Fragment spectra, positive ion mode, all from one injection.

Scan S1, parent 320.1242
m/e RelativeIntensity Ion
86.0965 0.19 C5H12N+
116.0707 0.12 C5H10NO2+
130.0652 0.27 C9H8N+
132.0809 0.24 C9H10N+
144.0809 0.44 C10H10N+
159.0918 1.00 C10H11N2+
161.0921 0.10 C6H13N2O3+
170.0602 0.32 C11H8NO+
267.1338 0.13
303.0971 0.53 C15H15N2O5+ loss of NH3
-> Likely Tryptophyl-Aspartate, NC(Cc1c[nH]c2ccccc12)C(=O)NC(CC(=O)O)C(=O)O or a close isomer (C15H17N3O5, [M+H]+). (p = 0.71). It comes off at 0.7 min.
Possible structures for C15H17N3O5 [M+H]+ (probability): Tryptophyl-Aspartate, NC(Cc1c[nH]c2ccccc12)C(=O)NC(CC(=O)O)C(=O)O, p=71% | none of these, p=29%

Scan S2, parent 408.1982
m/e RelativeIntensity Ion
70.0655 0.44 C4H8N+
86.0965 0.49 C5H12N+
166.0865 0.53 C9H12NO2+
183.1130 0.33 C9H15N2O2+
187.1078 0.37 C8H15N2O3+
212.0918 0.71 C10H14NO4+
229.1184 1.00 C10H17N2O4+
246.1447 0.36 C10H20N3O4+
271.1292 0.30 C12H19N2O5+
288.1552 0.44 C12H22N3O5+
-> Likely formula C16H29N3O9 ([M+H]+, ion C16H30N3O9+). (p = 0.75). It comes off at 0.7 min.

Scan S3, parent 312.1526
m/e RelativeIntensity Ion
70.0655 0.60 C4H8N+
74.0967 0.22 C4H12N+
136.0758 0.69 C8H10NO+
169.1338 0.25 C9H17N2O+
197.1285 0.16 C10H17N2O2+
199.0690 0.71 C6H12N2NaO4+
215.1395 0.14 C10H19N2O3+ loss of C2H4NNaO2
248.1284 0.13
276.1227 0.14
312.1527 1.00 C12H23N3NaO5+ precursor
-> Likely formula C12H23N3O5 ([M+Na]+, ion C12H23N3NaO5+). This scan alone may not settle the call. (p = 0.89). It comes off at 0.7 min.

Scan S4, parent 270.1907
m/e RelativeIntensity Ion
89.0598 1.00 C4H9O2+
107.0702 0.02
133.0860 0.73 C6H13O3+
134.0892 0.03
151.0966 0.07 C6H15O4+
177.1122 0.12 C8H17O4+ loss of C3H11NO2
195.1230 0.05 C8H19O5+ loss of C3H9NO
239.1490 0.90 C10H23O6+ loss of CH5N
240.1523 0.06
270.1915 0.02 C11H28NO6+ precursor
-> [M+NH4]+ of C11H24O6; best candidate, uncertain: 2,5,8,11,14-Pentaoxahexadecan-16-ol, COCCOCCOCCOCCOCCO. Class: Organooxygen compounds. (p = 0.60). It comes off at 0.7 min.
Possible structures for C11H24O6 [M+NH4]+ (probability): 2,5,8,11,14-Pentaoxahexadecan-16-ol, COCCOCCOCCOCCOCCO, p=60% | none of these, p=40%

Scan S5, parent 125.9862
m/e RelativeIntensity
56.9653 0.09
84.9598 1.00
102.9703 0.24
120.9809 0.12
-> Likely calcium adduct ion: CaC3H4NO2+. (p = 0.65). It comes off at 0.8 min.

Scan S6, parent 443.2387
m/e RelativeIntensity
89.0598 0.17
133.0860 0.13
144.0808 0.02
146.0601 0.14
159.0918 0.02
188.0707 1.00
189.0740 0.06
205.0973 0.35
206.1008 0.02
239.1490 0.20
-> Formula candidates: C21H35N2O8+ 0.53. The first would be C21H34N2O8 as [M+H]+. If C21H35N2O8+: assigned ions: 239.1490 C10H23O6+, 205.0973 C11H13N2O2+, 188.0707 C11H10NO2+, 146.0601 C9H8NO+, 133.0860 C6H13O3+, 89.0598 C4H9O2+. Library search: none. It comes off at 0.8 min.

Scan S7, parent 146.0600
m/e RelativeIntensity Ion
84.0809 0.03
86.0965 0.40
91.0542 0.04 C7H7+ loss of C2HNO
112.0169 0.02
118.0652 1.00 C8H8N+ loss of CO
119.0686 0.04
122.0193 0.09
146.0601 0.36 C9H8NO+ precursor
-> The ion is C9H8NO+. This scan alone may not settle the call. (p = 0.98). It comes off at 0.8 min.

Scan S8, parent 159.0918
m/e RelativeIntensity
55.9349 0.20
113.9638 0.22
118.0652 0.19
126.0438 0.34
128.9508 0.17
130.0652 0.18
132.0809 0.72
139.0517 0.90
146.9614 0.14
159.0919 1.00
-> The ion is C10H11N2+. This scan alone may not settle the call. Much of the strong signal is not assigned to this ion. It comes off at 0.8 min.

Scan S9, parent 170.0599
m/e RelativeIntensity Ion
70.0654 0.02
72.0811 0.02
84.0810 0.02
88.9528 0.03
89.0710 0.02
110.0714 0.01
115.0542 0.11 C9H7+ loss of C2HNO
142.0652 0.17 C10H8N+ loss of CO
160.0761 0.01
170.0602 1.00 C11H8NO+ precursor
-> [M+H-H2O]+ of C11H9NO2; best candidate, uncertain: Indoleacrylic acid, O=C(O)C=Cc1c[nH]c2ccccc12. (p = 0.50). It comes off at 0.8 min.
Possible structures for C11H9NO2 [M+H-H2O]+ (probability): Indoleacrylic acid, O=C(O)C=Cc1c[nH]c2ccccc12, p=50% | 3-amino-2-naphthoic acid, Nc1cc2ccccc2cc1C(=O)O, p=9% | none of these, p=41%

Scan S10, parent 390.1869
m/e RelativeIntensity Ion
84.0445 0.64 C4H6NO+
86.0965 1.00 C5H12N+
102.0549 0.30 C4H8NO2+
132.1019 1.00 C6H14NO2+
195.0765 0.27 C9H11N2O3+
213.0872 0.20 C9H13N2O4+
231.0976 0.23 C9H15N2O5+
241.0819 0.29 C10H13N2O5+
307.1646 0.24
355.1870 0.22
-> Tentatively Glu-Glu-Leu, CC(C)CC(NC(=O)C(CCC(=O)O)NC(=O)C(N)CCC(=O)O)C(=O)O or a related isomer (C16H27N3O8, [M+H]+). Class: Polypeptides. (p = 0.52). It comes off at 0.9 min.
Possible structures for C16H27N3O8 [M+H]+ (probability): Glu-Glu-Leu, CC(C)CC(NC(=O)C(CCC(=O)O)NC(=O)C(N)CCC(=O)O)C(=O)O, p=34% | Glu-Glu-Ile, CCC(C)C(NC(=O)C(CCC(=O)O)NC(=O)C(N)CCC(=O)O)C(=O)O, p=10% | none of these, p=56%

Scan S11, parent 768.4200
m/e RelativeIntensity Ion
70.0654 1.00 C4H8N+
84.0809 0.14 C5H10N+
129.1024 0.16 C6H13N2O+
147.1128 0.16 C6H15N2O2+
183.1493 0.41 C10H19N2O+
201.0874 0.12 C8H13N2O4+
211.1439 0.23 C11H19N2O2+
244.1654 0.37 C11H22N3O3+
296.1598 0.08 C14H22N3O4+
325.1873 0.32
-> Tentatively CC(C)CC(NC(=O)C1CCCN1C(=O)C(C)NC(=O)C(N)CCC(=O)O)C(=O)NC(CC(N)=O)C(=O)N1CCCC1C(=O)NC(CCCCN)C(=O)O or a related isomer (C34H57N9O11, [M+H]+). (p = 0.51). It comes off at 0.9 min.
Possible structures for C34H57N9O11 [M+H]+ (probability): CC(C)CC(NC(=O)C1CCCN1C(=O)C(C)NC(=O)C(N)CCC(=O)O)C(=O)NC(CC(N)=O)C(=O)N1CCCC1C(=O)NC(CCCCN)C(=O)O, p=21% | none of these, p=79%

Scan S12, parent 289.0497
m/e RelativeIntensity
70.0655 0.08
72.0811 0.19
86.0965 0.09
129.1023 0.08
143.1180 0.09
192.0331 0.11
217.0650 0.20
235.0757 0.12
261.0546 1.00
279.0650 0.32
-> Neutral losses: CO to 261.0546. Fragments with one fitting formula: 86.0965 C5H12N+, 72.0811 C4H10N+, 70.0655 C4H8N+. Formula: undetermined. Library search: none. It comes off at 0.9 min.

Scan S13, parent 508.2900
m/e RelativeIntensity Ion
70.0654 0.28 C4H8N+
110.0714 0.12 C5H8N3+
166.0611 0.12 C7H8N3O2+
181.1085 0.13 C8H13N4O+
187.1078 0.15 C8H15N2O3+
192.0768 0.22 C9H10N3O2+
209.1035 1.00 C9H13N4O2+
279.1335 0.12 C14H19N2O4+
304.1760 0.09
322.1872 0.56 C15H24N5O3+
-> Likely formula C23H37N7O6 ([M+H]+, ion C23H38N7O6+). (p = 0.81). It comes off at 0.9 min.

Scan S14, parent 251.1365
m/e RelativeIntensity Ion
70.0655 0.08 C4H8N+
72.0811 0.04 C4H10N+
84.0809 0.03 C5H10N+
86.0965 0.13 C5H12N+
138.0526 0.51 C5H9NNaO2+
147.0442 0.02
154.0839 0.41 C6H13NNaO2+ loss of C5H7NO
161.0486 0.02
175.1193 0.02
251.1366 1.00 C11H20N2NaO3+ precursor
-> Tentative composition C11H20N2NaO3+. Class: Carboxylic acids and derivatives. (p = 0.72). It comes off at 0.9 min.

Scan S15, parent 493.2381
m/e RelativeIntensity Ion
70.0656 0.17 C4H8N+
72.0811 0.18 C4H10N+
86.0967 0.22 C5H12N+
116.0705 0.10 C5H10NO2+
129.1022 0.10 C6H13N2O+
245.0923 0.09 C13H13N2O3+
251.1115 0.16
297.1168 0.30
394.1701 0.65 C15H25N5NaO6+ loss of C5H9NO
493.2390 1.00 C20H34N6NaO7+ precursor
-> Likely formula C20H34N6O7 ([M+Na]+, ion C20H34N6NaO7+). Another ion of the same compound would help confirm this. (p = 0.90). It comes off at 1.0 min.

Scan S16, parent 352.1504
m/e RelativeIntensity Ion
120.0809 1.00 C8H10N+
130.0651 0.08 C9H8N+
172.0756 0.06 C11H10NO+
175.0867 0.19 C10H11N2O+
190.0861 0.07 C11H12NO2+
217.0975 0.09 C12H13N2O2+
223.1082 0.07 C11H15N2O3+
235.1078 0.83 C12H15N2O3+
263.1027 0.10 C13H15N2O4+ loss of C3H7NO2
308.1582 0.06
-> Tentatively Asp-Phe-Ala, CC(NC(=O)C(Cc1ccccc1)NC(=O)C(N)CC(=O)O)C(=O)O or a related isomer (C16H21N3O6, [M+H]+). (p = 0.66). It comes off at 1.0 min.
Possible structures for C16H21N3O6 [M+H]+ (probability): Asp-Phe-Ala, CC(NC(=O)C(Cc1ccccc1)NC(=O)C(N)CC(=O)O)C(=O)O, p=66% | none of these, p=34%

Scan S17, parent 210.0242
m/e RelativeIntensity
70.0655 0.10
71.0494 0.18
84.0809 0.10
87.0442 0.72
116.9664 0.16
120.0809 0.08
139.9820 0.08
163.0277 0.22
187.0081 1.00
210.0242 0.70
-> Formula: undetermined. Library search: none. It comes off at 1.0 min.

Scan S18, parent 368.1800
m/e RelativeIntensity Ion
70.0655 0.25 C4H8N+
72.0810 0.23 C4H10N+
110.0712 0.18 C5H8N3+
120.0808 0.37 C8H10N+
127.0865 0.23 C6H11N2O+
140.0683 0.20
159.1129 1.00 C7H15N2O2+
166.0863 0.26 C9H12NO2+
182.0817 0.18 C9H12NO3+
187.1079 0.25 C8H15N2O3+
-> Tentatively Ser-Val-Tyr, CC(C)C(NC(=O)C(N)CO)C(=O)NC(Cc1ccc(O)cc1)C(=O)O or a related isomer (C17H25N3O6, [M+H]+). (p = 0.52). It comes off at 1.0 min.
Possible structures for C17H25N3O6 [M+H]+ (probability): Ser-Val-Tyr, CC(C)C(NC(=O)C(N)CO)C(=O)NC(Cc1ccc(O)cc1)C(=O)O, p=28% | Val-Ser-Tyr, CC(C)C(N)C(=O)NC(CO)C(=O)NC(Cc1ccc(O)cc1)C(=O)O, p=5% | none of these, p=67%

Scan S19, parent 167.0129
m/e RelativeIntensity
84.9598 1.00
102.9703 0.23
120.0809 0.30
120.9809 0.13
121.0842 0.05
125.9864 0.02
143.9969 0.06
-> Likely calcium adduct ion: CaC5H7N2O2+. (p = 0.86). It comes off at 1.0 min.

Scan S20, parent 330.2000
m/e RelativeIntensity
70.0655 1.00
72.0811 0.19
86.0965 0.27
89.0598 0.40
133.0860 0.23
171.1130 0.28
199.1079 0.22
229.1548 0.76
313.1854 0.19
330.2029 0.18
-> Fragments with one fitting formula: 133.0860 C6H13O3+, 89.0598 C4H9O2+, 86.0965 C5H12N+, 72.0811 C4H10N+, 70.0655 C4H8N+. Commonly read as 133.0860 (polyethylene glycol unit), 89.0598 (polyethylene glycol unit), 86.0965 (leucine or isoleucine immonium), though other structures fit. Formula: undetermined. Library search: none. It comes off at 1.0 min.

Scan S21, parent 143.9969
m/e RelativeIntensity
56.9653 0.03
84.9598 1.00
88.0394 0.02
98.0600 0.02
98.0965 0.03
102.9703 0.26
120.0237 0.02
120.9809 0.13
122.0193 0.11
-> Likely inorganic or metal-containing ion. (p = 0.80). It comes off at 1.0 min.

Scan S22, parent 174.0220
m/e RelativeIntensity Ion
70.0655 0.16 C4H8N+
71.0495 0.11 C4H7O+
86.0060 0.93 C3H4NS+ loss of C3H4O3
86.0966 0.18
110.0713 0.11
122.0193 0.13
128.0165 1.00 C5H6NOS+ loss of CH2O2
132.0116 0.42 C4H6NO2S+ loss of C2H2O
150.0142 0.18
174.0220 0.45 C6H8NO3S+ precursor
-> The ion is C6H8NO3S+. This scan alone may not settle the call. (p = 0.92). It comes off at 1.0 min.
Possible structures for C6H7NO3S [M+H]+ (probability): 7-oxo-4-thia-1-azabicyclo[3.2.0]heptane-2-carboxylic acid, O=C(O)C1CSC2CC(=O)N21, p=14% | CC(=O)C1=NC(C(=O)O)CS1 (in silico), p=13% | 7-oxo-4-thia-1-azabicyclo[3.2.0]heptane-3-carboxylic acid, O=C(O)C1CN2C(=O)CC2S1, p=3% | none of these, p=70%

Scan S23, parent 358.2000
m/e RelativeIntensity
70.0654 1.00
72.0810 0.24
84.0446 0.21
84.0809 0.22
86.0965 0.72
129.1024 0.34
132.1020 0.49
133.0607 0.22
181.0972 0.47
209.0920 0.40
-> Fragments with one fitting formula: 132.1020 C6H14NO2+, 129.1024 C6H13N2O+, 86.0965 C5H12N+, 84.0809 C5H10N+, 84.0446 C4H6NO+, 72.0810 C4H10N+, 70.0654 C4H8N+. Commonly read as 86.0965 (leucine or isoleucine immonium), 84.0809 (lysine or pipecolate immonium), 84.0446 (glutamate or glutamine fragment), though other structures fit. Formula: undetermined. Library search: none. It comes off at 1.0 min.

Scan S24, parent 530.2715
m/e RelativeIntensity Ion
70.0655 1.00 C4H8N+
72.0811 0.18 C4H10N+
86.0966 0.15 C5H12N+
129.1025 0.26 C6H13N2O+
173.0925 0.53 C7H13N2O3+
201.1239 0.22 C9H17N2O3+
215.1393 0.30 C10H19N2O3+
288.1180 0.17
459.2343 0.23
530.2695 0.63 C23H37N7NaO6+ precursor
-> Tentative composition C23H37N7NaO6+. Another ion of the same compound would help confirm this. (p = 0.72). It comes off at 1.0 min.

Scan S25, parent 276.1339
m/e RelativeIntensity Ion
120.0809 0.27 C8H10N+
130.0653 0.19 C9H8N+
132.0808 0.31 C9H10N+
139.9824 0.11
144.0809 0.54 C10H10N+
159.0919 1.00 C10H11N2+
166.0865 0.12 C9H12NO2+
170.0602 0.23 C11H8NO+
231.1129 0.11 C13H15N2O2+ loss of CH3NO
259.1078 0.67 C14H15N2O3+ loss of NH3
-> Tentatively tryptophylalanine, CC(NC(=O)C(N)Cc1c[nH]c2ccccc12)C(=O)O or a related isomer (C14H17N3O3, [M+H]+). (p = 0.65). It comes off at 1.0 min.
Possible structures for C14H17N3O3 [M+H]+ (probability): tryptophylalanine, CC(NC(=O)C(N)Cc1c[nH]c2ccccc12)C(=O)O, p=65% | Alanyl-tryptophan, CC(N)C(=O)NC(Cc1c[nH]c2ccccc12)C(=O)O, p=4% | none of these, p=31%

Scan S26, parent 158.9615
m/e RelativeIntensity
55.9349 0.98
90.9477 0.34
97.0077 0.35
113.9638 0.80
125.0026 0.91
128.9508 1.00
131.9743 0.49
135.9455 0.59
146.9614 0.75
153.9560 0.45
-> Likely inorganic or metal-containing ion. (p = 0.80). It comes off at 1.0 min.

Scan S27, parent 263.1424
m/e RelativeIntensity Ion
70.0654 0.12 C4H8N+
86.0965 1.00 C5H12N+
133.0319 0.04 C5H9O2S+
144.0809 0.11 C10H10N+
150.0585 0.19 C5H12NO2S+
159.0918 0.12 C10H11N2+
170.0602 0.05
245.0921 0.13
246.0955 0.04
263.1411 0.07 C11H23N2O3S+ precursor
-> Likely Leu-met, CSCCC(NC(=O)C(N)CC(C)C)C(=O)O or a close isomer (C11H22N2O3S, [M+H]+). Class: Carboxylic acids and derivatives. (p = 0.74). It comes off at 1.1 min.
Possible structures for C11H22N2O3S [M+H]+ (probability): Leu-met, CSCCC(NC(=O)C(N)CC(C)C)C(=O)O, p=39% | H-Ile-Met-OH, CCC(C)C(N)C(=O)NC(CCSC)C(=O)O, p=6% | none of these, p=55%

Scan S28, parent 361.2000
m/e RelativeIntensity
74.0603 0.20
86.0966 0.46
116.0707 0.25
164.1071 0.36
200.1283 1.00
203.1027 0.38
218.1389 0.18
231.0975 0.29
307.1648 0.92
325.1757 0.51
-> Fragments with one fitting formula: 164.1071 C10H14NO+, 116.0707 C5H10NO2+, 86.0966 C5H12N+, 74.0603 C3H8NO+. Commonly read as 86.0966 (leucine or isoleucine immonium), though other structures fit. Formula: undetermined. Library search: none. It comes off at 1.1 min.

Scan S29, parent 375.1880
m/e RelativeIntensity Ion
60.0449 0.25 C2H6NO+
70.0655 0.48 C4H8N+
72.0811 0.41 C4H10N+
86.0966 1.00 C5H12N+
118.0864 0.26 C5H12NO2+
129.1023 0.24 C6H13N2O+
145.0609 0.19 C5H9N2O3+
175.1081 0.19 C7H15N2O3+
213.1236 0.15 C10H17N2O3+
240.0986 0.15 C10H14N3O4+
-> Likely formula C15H26N4O7 ([M+H]+, ion C15H27N4O7+). (p = 0.80). It comes off at 1.1 min.
Possible structures for C15H26N4O7 [M+H]+ (probability): CC(=O)NC(C)C(=O)NC(CO)C(=O)NCC(=O)NC(C(=O)O)C(C)C (in silico), p=22% | none of these, p=78%

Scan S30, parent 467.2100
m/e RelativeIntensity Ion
70.0653 0.14 C4H8N+
72.0811 0.07 C4H10N+
84.0807 0.03 C5H10N+
86.0965 0.14 C5H12N+
116.0706 0.14 C5H10NO2+
120.0810 0.27 C8H10N+
187.1442 0.08 C9H19N2O2+
229.1546 0.15 C11H21N2O3+
305.1569 0.24 C12H26NaO7+
467.2100 1.00 C19H32N4NaO8+ precursor
-> Tentative composition C19H32N4NaO8+. Another ion of the same compound would help confirm this. (p = 0.66). It comes off at 1.1 min.

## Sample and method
Sample origin: Homo sapiens
Acquired on: Q Exactive
Preparation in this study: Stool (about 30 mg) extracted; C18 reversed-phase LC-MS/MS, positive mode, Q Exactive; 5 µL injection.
Clinical group: inflammatory bowel disease
Material: feces
Method: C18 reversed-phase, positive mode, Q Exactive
Title: SEED - Hyperbaric
